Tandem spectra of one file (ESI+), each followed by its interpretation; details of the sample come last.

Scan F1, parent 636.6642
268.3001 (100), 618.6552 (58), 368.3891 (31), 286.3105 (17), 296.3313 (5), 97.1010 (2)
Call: Tentatively N-[(2S,3R)-3-hydroxyoctadecan-2-yl]tetracosanamide, CCCCCCCCCCCCCCCCCCCCCCCC(=O)NC(C)C(O)CCCCCCCCCCCCCCC or a related isomer (C42H85NO2, [M+H]+). Estimated probability 0.53. Retention 66.9 min.
Candidates for C42H85NO2 [M+H]+, with the chance of each: N-[(2S,3R)-3-hydroxyoctadecan-2-yl]tetracosanamide, CCCCCCCCCCCCCCCCCCCCCCCC(=O)NC(C)C(O)CCCCCCCCCCCCCCC 53%; N-(1-hydroxyoctadecan-2-yl)tetracosanamide, CCCCCCCCCCCCCCCCCCCCCCCC(=O)NC(CO)CCCCCCCCCCCCCCCC 5%; none of these 42%
Fragment ions: 618.6552 C42H84NO+ (H2O lost); 368.3891 C24H50NO+; 296.3313 C20H42N+; 286.3105 C18H40NO+; 268.3001 C18H38N+

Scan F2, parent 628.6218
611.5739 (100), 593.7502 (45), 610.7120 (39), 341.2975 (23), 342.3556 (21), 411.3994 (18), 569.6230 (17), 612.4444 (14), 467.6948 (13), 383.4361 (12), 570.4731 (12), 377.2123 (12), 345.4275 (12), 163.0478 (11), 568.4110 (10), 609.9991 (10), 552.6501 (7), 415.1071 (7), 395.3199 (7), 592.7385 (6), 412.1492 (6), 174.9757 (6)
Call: Ion formula probably C39H82NO4+. A better scan would help confirm this. Much of the strong signal is not assigned to this ion. Retention 67.3 min.

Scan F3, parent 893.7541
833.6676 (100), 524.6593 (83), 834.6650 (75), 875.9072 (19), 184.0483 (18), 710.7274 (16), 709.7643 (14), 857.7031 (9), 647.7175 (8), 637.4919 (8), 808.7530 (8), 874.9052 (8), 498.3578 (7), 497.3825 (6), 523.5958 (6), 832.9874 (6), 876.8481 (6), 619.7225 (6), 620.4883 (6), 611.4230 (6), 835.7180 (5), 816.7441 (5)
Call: The ion is C53H101N2O8+. Another ion of the same compound would help confirm this. Retention 67.0 min.

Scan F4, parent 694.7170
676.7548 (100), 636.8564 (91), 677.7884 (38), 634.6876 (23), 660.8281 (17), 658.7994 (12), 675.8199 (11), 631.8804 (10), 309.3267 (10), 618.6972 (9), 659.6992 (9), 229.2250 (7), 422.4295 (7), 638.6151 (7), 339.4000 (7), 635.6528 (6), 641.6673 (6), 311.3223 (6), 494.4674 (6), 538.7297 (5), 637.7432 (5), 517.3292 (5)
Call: Likely inorganic or metal-containing ion. Estimated probability 0.65. Retention 67.0 min.

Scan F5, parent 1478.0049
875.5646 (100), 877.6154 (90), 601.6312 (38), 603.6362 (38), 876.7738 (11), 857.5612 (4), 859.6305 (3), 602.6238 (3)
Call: Ion formula probably C81H148NaO17P2+. A better scan would help confirm this. Much of the strong signal is not assigned to this ion. Retention 67.1 min.

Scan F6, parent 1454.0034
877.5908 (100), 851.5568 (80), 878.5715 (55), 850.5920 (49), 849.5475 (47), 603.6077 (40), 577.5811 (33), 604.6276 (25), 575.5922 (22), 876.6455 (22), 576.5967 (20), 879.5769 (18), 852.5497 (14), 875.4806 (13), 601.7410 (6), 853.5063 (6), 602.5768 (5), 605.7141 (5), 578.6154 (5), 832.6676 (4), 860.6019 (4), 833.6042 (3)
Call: Ion formula probably C79H146NaO17P2+. The selected precursor is its M+2 isotope peak. Retention 67.3 min.

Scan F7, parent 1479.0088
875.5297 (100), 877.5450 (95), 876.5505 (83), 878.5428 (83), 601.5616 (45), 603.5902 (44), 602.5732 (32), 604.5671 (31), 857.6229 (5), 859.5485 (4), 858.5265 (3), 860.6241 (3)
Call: Ion formula probably C81H148NaO17P2+. The selected precursor is its M+1 isotope peak. Retention 66.8 min.

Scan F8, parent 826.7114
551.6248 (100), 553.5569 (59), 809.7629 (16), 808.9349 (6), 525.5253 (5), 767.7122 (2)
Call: The ion is C49H96NO8+. A better scan would help confirm this. Retention 66.9 min.

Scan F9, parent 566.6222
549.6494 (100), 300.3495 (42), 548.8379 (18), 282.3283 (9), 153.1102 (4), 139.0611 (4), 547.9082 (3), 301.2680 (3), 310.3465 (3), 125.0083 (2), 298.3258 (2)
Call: Ion formula probably C38H80NO+. A better scan would help confirm this. Much of the strong signal is not assigned to this ion. Retention 67.4 min.

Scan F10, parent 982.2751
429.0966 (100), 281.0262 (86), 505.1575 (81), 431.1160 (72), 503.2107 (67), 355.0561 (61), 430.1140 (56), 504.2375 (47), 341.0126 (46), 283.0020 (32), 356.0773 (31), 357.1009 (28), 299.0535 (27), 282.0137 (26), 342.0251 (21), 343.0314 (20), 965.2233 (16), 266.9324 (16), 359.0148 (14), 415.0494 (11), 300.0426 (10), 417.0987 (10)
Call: Likely siloxane background ion. A better scan would help confirm this. Estimated probability 0.93. Retention 67.4 min.

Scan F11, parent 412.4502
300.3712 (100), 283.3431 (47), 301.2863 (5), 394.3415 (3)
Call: The ion is C27H58NO+. A better scan would help confirm this. Much of the strong signal is not assigned to this ion. Retention 66.9 min.

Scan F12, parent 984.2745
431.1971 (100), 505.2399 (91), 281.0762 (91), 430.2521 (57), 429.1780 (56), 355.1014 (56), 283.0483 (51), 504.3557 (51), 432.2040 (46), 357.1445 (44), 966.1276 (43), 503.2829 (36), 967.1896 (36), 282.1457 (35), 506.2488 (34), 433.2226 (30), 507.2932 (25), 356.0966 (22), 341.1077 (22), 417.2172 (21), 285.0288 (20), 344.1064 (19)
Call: Likely siloxane background ion. A better scan would help confirm this. Estimated probability 0.93. Retention 67.6 min.

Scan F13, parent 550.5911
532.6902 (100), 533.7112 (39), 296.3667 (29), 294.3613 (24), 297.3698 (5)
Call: The ion is C37H76NO+. A better scan would help confirm this. Retention 66.7 min.

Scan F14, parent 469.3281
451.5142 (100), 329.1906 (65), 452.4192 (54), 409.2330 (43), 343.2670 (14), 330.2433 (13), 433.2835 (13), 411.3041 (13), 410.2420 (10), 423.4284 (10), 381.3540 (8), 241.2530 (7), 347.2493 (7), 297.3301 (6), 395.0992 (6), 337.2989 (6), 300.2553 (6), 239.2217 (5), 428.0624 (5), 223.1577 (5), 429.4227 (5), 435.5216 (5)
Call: The ion is C28H46NaO4+. A better scan would help confirm this. Retention 67.4 min.

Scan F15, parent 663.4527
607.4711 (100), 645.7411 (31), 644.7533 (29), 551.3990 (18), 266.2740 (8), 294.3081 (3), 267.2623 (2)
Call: The ion is C42H64O4P+. A better scan would help confirm this. Retention 67.2 min.

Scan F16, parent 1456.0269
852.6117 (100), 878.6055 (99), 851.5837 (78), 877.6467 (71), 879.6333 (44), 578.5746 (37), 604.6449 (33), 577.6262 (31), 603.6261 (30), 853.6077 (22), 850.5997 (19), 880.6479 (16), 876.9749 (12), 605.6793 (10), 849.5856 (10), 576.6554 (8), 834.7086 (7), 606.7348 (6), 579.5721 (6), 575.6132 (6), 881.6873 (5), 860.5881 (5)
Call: Ion formula probably C81H149O17P2+. Another ion of the same compound would help confirm this. Much of the strong signal is not assigned to this ion. Retention 67.4 min.

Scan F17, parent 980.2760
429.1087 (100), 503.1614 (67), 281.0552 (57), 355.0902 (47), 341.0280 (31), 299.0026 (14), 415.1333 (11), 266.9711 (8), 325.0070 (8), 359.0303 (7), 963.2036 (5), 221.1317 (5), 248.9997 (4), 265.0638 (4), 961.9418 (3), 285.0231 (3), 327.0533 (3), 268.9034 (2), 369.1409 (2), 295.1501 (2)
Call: Likely siloxane background ion. A better scan would help confirm this. Estimated probability 0.93. Retention 67.4 min.

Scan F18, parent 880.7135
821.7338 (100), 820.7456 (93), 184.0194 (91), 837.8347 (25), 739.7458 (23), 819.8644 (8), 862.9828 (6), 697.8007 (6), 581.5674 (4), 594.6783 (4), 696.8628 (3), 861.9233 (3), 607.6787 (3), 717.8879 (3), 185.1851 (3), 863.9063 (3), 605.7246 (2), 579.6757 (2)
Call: The ion is C50H100NNaO7P+. Another ion of the same compound would help confirm this. Much of the strong signal is not assigned to this ion. Retention 67.7 min.

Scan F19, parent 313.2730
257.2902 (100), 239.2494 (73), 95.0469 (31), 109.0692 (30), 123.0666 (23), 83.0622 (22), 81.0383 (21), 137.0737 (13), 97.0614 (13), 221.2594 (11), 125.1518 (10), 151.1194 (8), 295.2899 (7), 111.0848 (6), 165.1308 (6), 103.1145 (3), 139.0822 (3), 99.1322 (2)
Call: Ion formula probably C19H37O3+. A better scan would help confirm this. Much of the strong signal is not assigned to this ion. Retention 66.8 min.

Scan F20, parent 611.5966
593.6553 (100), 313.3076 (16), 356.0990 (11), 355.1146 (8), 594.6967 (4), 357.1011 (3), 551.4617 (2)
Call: The ion is C39H79O4+. A better scan would help confirm this. Much of the strong signal is not assigned to this ion. Retention 66.8 min.

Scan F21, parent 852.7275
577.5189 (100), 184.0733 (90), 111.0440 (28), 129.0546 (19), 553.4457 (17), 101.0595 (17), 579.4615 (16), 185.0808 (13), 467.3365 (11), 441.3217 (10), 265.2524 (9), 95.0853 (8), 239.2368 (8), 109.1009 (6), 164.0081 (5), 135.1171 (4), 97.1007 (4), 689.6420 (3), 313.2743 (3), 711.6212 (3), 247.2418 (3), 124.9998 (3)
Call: Low-mass fragments fit 129.0546 C6H9O3+, 111.0440 C6H7O2+, 109.1009 C8H13+, 101.0595 C5H9O2+, 95.0853 C7H11+. Retention 67.0 min.

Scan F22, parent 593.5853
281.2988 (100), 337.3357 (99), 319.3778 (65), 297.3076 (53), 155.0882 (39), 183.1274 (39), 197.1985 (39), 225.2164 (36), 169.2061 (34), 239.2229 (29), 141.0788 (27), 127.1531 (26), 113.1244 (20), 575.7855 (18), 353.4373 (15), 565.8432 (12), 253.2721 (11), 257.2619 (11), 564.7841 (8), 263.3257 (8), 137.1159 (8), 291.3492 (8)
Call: Ion formula probably C39H77O3+. A better scan would help confirm this. Much of the strong signal is not assigned to this ion. Retention 66.8 min.

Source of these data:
Organism: Homo sapiens
Instrument: LTQ Orbitrap Velos
Preparation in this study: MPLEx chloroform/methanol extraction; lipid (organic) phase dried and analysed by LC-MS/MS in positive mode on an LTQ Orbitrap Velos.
Sample metadata: material: Calu-3 2B4 cells; method: lipidomics, positive mode; time: 0 hours; treatment: MERS-CoV delta4b mutant infection
Data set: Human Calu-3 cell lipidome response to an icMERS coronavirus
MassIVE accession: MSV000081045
